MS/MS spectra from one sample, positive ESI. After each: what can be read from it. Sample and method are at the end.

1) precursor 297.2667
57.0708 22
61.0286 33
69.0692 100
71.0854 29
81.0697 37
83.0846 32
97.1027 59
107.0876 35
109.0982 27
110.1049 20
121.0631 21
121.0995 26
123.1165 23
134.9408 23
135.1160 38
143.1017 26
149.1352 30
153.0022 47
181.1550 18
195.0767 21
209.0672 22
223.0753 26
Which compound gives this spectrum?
Unknown. Retention time: 16.9 min.

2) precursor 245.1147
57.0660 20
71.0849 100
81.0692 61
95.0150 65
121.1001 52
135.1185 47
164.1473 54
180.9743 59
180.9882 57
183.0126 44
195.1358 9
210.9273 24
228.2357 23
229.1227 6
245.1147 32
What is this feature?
Unassigned. Retention time: 16.9 min.

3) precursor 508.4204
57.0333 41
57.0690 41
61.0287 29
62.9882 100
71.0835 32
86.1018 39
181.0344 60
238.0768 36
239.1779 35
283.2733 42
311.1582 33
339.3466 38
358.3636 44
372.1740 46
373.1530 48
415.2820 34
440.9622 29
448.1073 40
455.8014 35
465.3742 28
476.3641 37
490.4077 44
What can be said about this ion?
Losses from the precursor: H2O to 490.4077. Retention time: 17.0 min.

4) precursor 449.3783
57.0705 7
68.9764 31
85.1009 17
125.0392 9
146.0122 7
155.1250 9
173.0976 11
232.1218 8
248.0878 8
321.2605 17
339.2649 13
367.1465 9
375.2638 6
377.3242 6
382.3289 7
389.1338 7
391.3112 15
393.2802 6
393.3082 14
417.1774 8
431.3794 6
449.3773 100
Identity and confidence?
Not annotated. Retention time: 17.0 min.

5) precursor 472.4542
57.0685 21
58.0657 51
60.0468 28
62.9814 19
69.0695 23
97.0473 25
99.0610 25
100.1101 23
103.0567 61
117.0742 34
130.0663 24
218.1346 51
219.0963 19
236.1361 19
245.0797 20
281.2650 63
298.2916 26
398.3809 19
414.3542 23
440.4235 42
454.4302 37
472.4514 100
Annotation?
Losses from the precursor: CH4O to 440.4235. Retention time: 17.0 min.

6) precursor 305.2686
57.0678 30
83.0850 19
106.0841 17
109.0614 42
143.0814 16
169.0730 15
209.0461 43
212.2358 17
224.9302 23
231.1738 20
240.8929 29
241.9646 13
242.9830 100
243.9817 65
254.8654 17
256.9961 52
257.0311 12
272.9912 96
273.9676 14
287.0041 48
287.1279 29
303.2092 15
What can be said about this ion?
Unknown. Retention time: 17.0 min.

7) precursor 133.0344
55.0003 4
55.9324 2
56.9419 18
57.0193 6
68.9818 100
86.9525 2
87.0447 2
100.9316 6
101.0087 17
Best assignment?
Likely magnesium adduct ion: MgC3H9O4+. Retention time: 17.1 min.

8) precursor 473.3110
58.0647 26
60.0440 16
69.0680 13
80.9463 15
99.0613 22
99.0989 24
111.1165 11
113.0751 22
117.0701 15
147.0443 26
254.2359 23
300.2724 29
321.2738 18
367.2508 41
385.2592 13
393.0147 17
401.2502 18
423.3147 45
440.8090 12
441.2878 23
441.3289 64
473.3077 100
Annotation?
Not annotated. Retention time: 17.1 min.

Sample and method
MS platform: 6545 Q-TOF LC/MS
Run details: run type: blank
Dataset: Untargeted metabolomics of mice BALF (treatment of ARDS with EVs) (POS mode 1E4 1E3)
Repository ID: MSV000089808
